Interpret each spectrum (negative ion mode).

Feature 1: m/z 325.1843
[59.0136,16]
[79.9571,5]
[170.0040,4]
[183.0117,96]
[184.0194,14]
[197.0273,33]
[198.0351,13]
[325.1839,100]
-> [M-H]- of C18H30O3S; a weak lead is 4-dodecan-6-ylbenzenesulfonic acid, CCCCCCC(CCCCC)c1ccc(S(=O)(=O)O)cc1 or something close to it. (p = 0.52). Elutes at 58 s. Collision energy 35.
Peaks: 325.1839: precursor; 198.0351: C9H10O3S-•; 197.0273: C9H9O3S-; 184.0194: C8H8O3S-•; 183.0117: C8H7O3S-; 59.0136: C2H3O2-
Structure candidates for C18H30O3S [M-H]-, most likely first: 30% 4-dodecan-3-ylbenzenesulfonic acid, CCCCCCCCCC(CC)c1ccc(S(=O)(=O)O)cc1; 9% 4-dodecan-2-ylbenzenesulfonic acid, CCCCCCCCCCC(C)c1ccc(S(=O)(=O)O)cc1; 3% 4-dodecan-6-ylbenzenesulfonic acid, CCCCCCC(CCCCC)c1ccc(S(=O)(=O)O)cc1; 3% 4-(4,6,8-trimethylnonan-3-yl)benzenesulfonic acid, CCC(c1ccc(S(=O)(=O)O)cc1)C(C)CC(C)CC(C)C; 55% not listed

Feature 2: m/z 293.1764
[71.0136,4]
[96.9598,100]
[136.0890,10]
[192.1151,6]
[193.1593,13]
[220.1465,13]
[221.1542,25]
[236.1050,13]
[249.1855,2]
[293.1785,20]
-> C14H29O4S-; most likely C14H30O4S as [M-H]-. No structure assigned. (p = 0.78). Elutes at 56 s. Collision energy 35.
Peaks: 293.1785: precursor; 221.1542: C14H21O2- (loss of H8O2S); 193.1593: C13H21O-; 136.0890: C9H12O-•; 96.9598: HO4S-
Structure candidates for C14H30O4S [M-H]-, most likely first: 14% Myristyl sulfate, CCCCCCCCCCCCCCOS(=O)(=O)O; 13% sodium-tetradecyl-sulfate, CCCCC(CC)CCC(CC(C)C)OS(=O)(=O)O; 73% not listed

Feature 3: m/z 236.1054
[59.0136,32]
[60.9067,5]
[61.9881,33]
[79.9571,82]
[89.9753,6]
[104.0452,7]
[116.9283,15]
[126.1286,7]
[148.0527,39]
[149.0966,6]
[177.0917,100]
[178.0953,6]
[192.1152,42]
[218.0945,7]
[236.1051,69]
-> Neutral losses: CO2 to 192.1152. By mass alone: 126.1286 C8H16N-, 59.0136 C2H3O2-. Elutes at 55 s. Collision energy 35.

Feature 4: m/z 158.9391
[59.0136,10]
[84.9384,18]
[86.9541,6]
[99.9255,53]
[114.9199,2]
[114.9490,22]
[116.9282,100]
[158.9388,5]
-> Reads as inorganic or metal-containing ion. (p = 0.80). Elutes at 54 s. Collision energy 35.

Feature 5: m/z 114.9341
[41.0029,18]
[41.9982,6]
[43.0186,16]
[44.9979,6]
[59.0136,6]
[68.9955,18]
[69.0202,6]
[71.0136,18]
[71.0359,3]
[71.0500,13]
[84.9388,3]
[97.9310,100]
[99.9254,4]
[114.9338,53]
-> Unknown. The spectrum may be mixed. Elutes at 55 s. Collision energy 35.

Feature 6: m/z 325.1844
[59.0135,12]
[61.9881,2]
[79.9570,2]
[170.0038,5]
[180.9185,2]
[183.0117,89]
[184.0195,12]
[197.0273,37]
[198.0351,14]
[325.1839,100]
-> [M-H]- of C18H30O3S; a weak lead is 4-dodecan-6-ylbenzenesulfonic acid, CCCCCCC(CCCCC)c1ccc(S(=O)(=O)O)cc1 or something close to it. Class: Benzene and substituted derivatives. (p = 0.52). Elutes at 53 s. Collision energy 35.
Peaks: 325.1839: precursor; 198.0351: C9H10O3S-•; 197.0273: C9H9O3S-; 184.0195: C8H8O3S-•; 183.0117: C8H7O3S-; 59.0135: C2H3O2-
Structure candidates for C18H30O3S [M-H]-, most likely first: 30% 4-dodecan-3-ylbenzenesulfonic acid, CCCCCCCCCC(CC)c1ccc(S(=O)(=O)O)cc1; 9% 4-dodecan-2-ylbenzenesulfonic acid, CCCCCCCCCCC(C)c1ccc(S(=O)(=O)O)cc1; 3% 4-dodecan-6-ylbenzenesulfonic acid, CCCCCCC(CCCCC)c1ccc(S(=O)(=O)O)cc1; 3% 4-(4,6,8-trimethylnonan-3-yl)benzenesulfonic acid, CCC(c1ccc(S(=O)(=O)O)cc1)C(C)CC(C)CC(C)C; 55% not listed

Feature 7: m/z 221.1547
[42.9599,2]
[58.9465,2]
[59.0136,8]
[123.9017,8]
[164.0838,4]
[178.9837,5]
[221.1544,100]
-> C14H21O2-; most likely C14H22O2 as [M-H]-. No structure assigned. Elutes at 57 s. Collision energy 35.

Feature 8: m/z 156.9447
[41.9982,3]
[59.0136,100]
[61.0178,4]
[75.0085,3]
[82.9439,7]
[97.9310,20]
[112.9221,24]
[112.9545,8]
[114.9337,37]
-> Probably not a sample metabolite as such: nickel adduct ion, NiC5H2NNa-. (p = 0.86) The spectrum may be mixed. Elutes at 54 s. Collision energy 35.

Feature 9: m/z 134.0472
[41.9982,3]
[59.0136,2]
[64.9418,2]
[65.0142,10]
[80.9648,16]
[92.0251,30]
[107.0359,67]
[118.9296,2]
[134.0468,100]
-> Likely Adenine, Nc1nc[nH]c2ncnc1-2 or a close isomer (C5H5N5, [M-H]-). (p = 0.73). Elutes at 53 s. Collision energy 35.
Peaks: 134.0468: precursor; 107.0359: C4H3N4- (loss of HCN); 92.0251: C4H2N3- (loss of CH2N2); 65.0142: C3HN2- (loss of C2H3N3)
Structure candidates for C5H5N5 [M-H]-, most likely first: 46% Adenine, Nc1nc[nH]c2ncnc1-2; 54% not listed

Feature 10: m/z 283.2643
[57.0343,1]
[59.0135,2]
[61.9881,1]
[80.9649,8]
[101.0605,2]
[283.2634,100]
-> C18H35O2-; most likely C18H36O2 as [M-H]-. No structure assigned. Elutes at 55 s. Collision energy 35.

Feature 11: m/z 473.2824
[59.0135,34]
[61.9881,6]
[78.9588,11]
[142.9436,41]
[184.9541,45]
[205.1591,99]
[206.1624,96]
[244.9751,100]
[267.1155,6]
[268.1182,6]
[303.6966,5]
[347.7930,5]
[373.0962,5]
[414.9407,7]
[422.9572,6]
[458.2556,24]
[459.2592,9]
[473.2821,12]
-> C28H42O4P-; most likely C28H43O4P as [M-H]-. No structure assigned. Some main peaks are unassigned, so the spectrum may be mixed. Elutes at 58 s. Collision energy 35.

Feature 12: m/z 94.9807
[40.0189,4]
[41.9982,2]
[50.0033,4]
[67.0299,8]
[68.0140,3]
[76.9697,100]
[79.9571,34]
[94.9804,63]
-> Reads as inorganic or metal-containing ion. (p = 0.80). Elutes at 54 s. Collision energy 35.

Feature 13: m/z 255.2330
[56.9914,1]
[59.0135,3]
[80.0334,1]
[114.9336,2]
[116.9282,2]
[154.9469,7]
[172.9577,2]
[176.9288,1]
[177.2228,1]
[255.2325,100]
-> Ion formula probably C16H31O2-. Elutes at 53 s. Collision energy 35.

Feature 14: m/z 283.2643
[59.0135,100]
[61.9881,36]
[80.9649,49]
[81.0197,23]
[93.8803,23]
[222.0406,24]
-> The ion is C18H35O2-. Some main peaks are unassigned, so the spectrum may be mixed. Elutes at 56 s. Collision energy 35.

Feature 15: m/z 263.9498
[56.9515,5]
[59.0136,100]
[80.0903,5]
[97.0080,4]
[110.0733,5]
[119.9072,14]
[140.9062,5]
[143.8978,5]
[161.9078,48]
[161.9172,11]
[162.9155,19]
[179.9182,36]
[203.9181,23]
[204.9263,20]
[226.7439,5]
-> Reads as inorganic or metal-containing ion. (p = 0.80) The spectrum may be mixed. Elutes at 54 s. Collision energy 35.

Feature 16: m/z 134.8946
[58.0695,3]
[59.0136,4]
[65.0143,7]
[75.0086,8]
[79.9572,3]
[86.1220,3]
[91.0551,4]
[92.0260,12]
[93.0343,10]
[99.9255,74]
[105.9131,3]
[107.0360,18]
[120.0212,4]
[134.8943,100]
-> Not annotated. Elutes at 53 s. Collision energy 35.

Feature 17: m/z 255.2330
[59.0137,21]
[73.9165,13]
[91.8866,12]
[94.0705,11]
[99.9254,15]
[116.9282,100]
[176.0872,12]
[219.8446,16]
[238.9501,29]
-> C16H31O2-; most likely C16H32O2 as [M-H]-. No structure assigned. Some main peaks are unassigned, so the spectrum may be mixed. Elutes at 54 s. Collision energy 35.

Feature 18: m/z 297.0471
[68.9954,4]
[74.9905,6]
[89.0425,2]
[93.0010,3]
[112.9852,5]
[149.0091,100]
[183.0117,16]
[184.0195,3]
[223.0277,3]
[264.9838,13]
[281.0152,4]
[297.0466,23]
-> Formula candidates: C10H17O6S2- (78% of fragment height). Elutes at 58 s. Collision energy 35.

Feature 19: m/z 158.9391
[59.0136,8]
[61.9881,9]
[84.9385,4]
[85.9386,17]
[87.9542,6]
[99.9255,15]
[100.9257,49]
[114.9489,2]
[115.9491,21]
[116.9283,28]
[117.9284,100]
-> Reads as inorganic or metal-containing ion. (p = 0.80). Elutes at 55 s. Collision energy 35.

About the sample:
Source: Homo sapiens
Mass spectrometer: Thermo Orbitrap Fusion Lumos Tribrid
Preparation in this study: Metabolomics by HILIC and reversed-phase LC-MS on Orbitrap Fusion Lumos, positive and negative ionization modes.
Run details: health: leukemia, short-term responder to CD19 CAR T therapy; method: HILIC negative mode; treatment: untreated control; material: CAR-T cells; outcome: Short term responders
Project: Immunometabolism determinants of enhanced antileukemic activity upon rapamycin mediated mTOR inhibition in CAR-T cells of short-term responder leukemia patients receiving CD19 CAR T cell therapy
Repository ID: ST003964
